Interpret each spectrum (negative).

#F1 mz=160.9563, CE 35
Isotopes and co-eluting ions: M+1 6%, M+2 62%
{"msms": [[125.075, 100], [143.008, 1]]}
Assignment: Tentative composition C6H3Cl2O-. May be an in-source fragment. Some main peaks are unassigned, so the spectrum may be mixed. Elutes at 49.3 min.

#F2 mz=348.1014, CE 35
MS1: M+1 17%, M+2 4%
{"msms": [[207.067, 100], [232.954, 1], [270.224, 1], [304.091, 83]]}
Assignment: [M-H]- of C16H19N3O4S; a weak lead is Ampicillin, CC1(C)SC2C(NC(=O)C(N)c3ccccc3)C(=O)N2C1C(=O)O or something close to it. This scan alone may not settle the call. Elutes at 49.3 min.
Ranked candidates for C16H19N3O4S [M-H]-: Ampicillin, CC1(C)SC2C(NC(=O)C(N)c3ccccc3)C(=O)N2C1C(=O)O: 0.68 | Penicillin T, CC1(C)SC2C(NC(=O)Cc3ccc(N)cc3)C(=O)N2C1C(=O)O: 0.03 | none of these: 0.29

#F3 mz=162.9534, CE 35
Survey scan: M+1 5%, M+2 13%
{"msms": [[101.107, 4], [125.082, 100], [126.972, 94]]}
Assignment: Reads as inorganic or metal-containing ion. This scan alone may not settle the call. Elutes at 49.3 min.

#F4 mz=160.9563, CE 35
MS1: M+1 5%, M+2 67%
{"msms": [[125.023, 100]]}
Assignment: Tentative composition C6H3Cl2O-. May be an in-source fragment. Some main peaks are unassigned, so the spectrum may be mixed. Elutes at 49.4 min.

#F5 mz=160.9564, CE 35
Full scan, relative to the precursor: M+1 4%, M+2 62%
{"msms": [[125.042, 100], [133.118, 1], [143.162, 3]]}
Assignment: Tentative composition C6H3Cl2O-. May be an in-source fragment. Some main peaks are unassigned, so the spectrum may be mixed. Elutes at 49.4 min.

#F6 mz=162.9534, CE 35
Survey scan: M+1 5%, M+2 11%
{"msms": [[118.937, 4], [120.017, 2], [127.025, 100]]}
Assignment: Reads as inorganic or metal-containing ion. This scan alone may not settle the call. Elutes at 49.4 min.

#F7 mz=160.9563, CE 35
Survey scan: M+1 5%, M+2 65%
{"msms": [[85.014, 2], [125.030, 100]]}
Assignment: The ion is C6H3Cl2O-. May be an in-source fragment. Some main peaks are unassigned, so the spectrum may be mixed. Elutes at 49.4 min.

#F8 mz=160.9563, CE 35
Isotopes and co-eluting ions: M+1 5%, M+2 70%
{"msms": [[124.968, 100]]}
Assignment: The ion is C6H3Cl2O-. May be an in-source fragment. Some main peaks are unassigned, so the spectrum may be mixed. Elutes at 49.4 min.

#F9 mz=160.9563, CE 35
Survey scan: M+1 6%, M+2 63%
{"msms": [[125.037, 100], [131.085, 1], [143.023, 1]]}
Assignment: Tentative composition C6H3Cl2O-. May be an in-source fragment. Some main peaks are unassigned, so the spectrum may be mixed. Elutes at 49.5 min.

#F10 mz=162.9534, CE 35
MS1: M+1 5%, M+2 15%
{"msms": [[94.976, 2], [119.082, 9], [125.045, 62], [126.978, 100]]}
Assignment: Reads as inorganic or metal-containing ion. This scan alone may not settle the call. Elutes at 49.5 min.

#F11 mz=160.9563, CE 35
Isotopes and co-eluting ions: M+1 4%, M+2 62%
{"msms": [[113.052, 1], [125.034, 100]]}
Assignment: The ion is C6H3Cl2O-. May be an in-source fragment. Some main peaks are unassigned, so the spectrum may be mixed. Elutes at 49.5 min.

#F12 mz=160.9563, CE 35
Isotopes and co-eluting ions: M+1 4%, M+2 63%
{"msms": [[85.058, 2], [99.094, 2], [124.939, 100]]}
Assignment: The ion is C6H3Cl2O-. May be an in-source fragment. Some main peaks are unassigned, so the spectrum may be mixed. Elutes at 49.5 min.

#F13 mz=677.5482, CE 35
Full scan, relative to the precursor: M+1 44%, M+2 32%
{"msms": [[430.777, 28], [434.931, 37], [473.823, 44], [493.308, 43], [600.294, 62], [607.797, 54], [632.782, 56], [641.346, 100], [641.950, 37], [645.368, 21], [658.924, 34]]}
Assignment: Reads as inorganic or metal-containing ion. Elutes at 49.5 min.

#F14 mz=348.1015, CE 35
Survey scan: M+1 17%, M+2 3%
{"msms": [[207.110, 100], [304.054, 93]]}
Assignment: Tentative composition C16H18N3O4S-. This scan alone may not settle the call. Elutes at 49.6 min.

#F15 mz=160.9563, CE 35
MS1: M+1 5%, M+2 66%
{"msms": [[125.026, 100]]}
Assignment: The ion is C6H3Cl2O-. May be an in-source fragment. Some main peaks are unassigned, so the spectrum may be mixed. Elutes at 49.6 min.

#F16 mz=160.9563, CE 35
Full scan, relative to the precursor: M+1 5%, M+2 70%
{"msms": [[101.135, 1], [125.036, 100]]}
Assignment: Tentative composition C6H3Cl2O-. May be an in-source fragment. Some main peaks are unassigned, so the spectrum may be mixed. Elutes at 49.7 min.

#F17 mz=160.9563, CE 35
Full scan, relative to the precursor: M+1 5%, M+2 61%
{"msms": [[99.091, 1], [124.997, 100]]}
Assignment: Tentative composition C6H3Cl2O-. May be an in-source fragment. Some main peaks are unassigned, so the spectrum may be mixed. Elutes at 49.7 min.

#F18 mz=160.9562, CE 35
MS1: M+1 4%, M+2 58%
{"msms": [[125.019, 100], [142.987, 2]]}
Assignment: Tentative composition C6H3Cl2O-. May be an in-source fragment. Some main peaks are unassigned, so the spectrum may be mixed. Elutes at 49.7 min.

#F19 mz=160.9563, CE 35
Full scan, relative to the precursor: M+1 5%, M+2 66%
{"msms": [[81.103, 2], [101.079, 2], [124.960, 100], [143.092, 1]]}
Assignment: Reads as inorganic or metal-containing ion. Elutes at 49.7 min.

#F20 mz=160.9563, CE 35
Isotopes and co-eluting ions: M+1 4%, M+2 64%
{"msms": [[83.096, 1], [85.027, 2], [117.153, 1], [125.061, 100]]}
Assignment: Tentative composition C6H3Cl2O-. May be an in-source fragment. Some main peaks are unassigned, so the spectrum may be mixed. Elutes at 49.8 min.

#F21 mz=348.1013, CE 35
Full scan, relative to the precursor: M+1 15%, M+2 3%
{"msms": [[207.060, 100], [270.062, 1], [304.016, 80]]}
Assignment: [M-H]- of C16H19N3O4S; a weak lead is Ampicillin, CC1(C)SC2C(NC(=O)C(N)c3ccccc3)C(=O)N2C1C(=O)O or something close to it. Elutes at 49.8 min.
Ranked candidates for C16H19N3O4S [M-H]-: Ampicillin, CC1(C)SC2C(NC(=O)C(N)c3ccccc3)C(=O)N2C1C(=O)O: 0.32 | none of these: 0.68

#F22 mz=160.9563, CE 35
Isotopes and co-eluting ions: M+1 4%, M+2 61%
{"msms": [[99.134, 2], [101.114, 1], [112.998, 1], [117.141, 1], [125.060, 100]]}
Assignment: Tentative composition C6H3Cl2O-. May be an in-source fragment. Some main peaks are unassigned, so the spectrum may be mixed. Elutes at 49.8 min.

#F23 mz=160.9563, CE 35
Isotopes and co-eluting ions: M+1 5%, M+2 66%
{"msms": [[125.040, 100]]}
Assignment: The ion is C6H3Cl2O-. May be an in-source fragment. Some main peaks are unassigned, so the spectrum may be mixed. Elutes at 49.9 min.

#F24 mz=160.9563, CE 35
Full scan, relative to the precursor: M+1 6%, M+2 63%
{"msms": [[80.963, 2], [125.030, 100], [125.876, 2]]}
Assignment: The ion is C6H3Cl2O-. May be an in-source fragment. Some main peaks are unassigned, so the spectrum may be mixed. Elutes at 49.9 min.

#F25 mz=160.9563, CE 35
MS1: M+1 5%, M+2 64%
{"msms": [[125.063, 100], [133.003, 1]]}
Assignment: Tentative composition C6H3Cl2O-. May be an in-source fragment. Some main peaks are unassigned, so the spectrum may be mixed. Elutes at 49.9 min.

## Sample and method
Listed for the study as a whole: Jatropha curcas, blank sample
Acquired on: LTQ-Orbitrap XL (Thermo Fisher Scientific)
This injection: isolate: KDRI2022_SE15_JC0003; organism: Jatropha curcas; tissue: fruit
Title: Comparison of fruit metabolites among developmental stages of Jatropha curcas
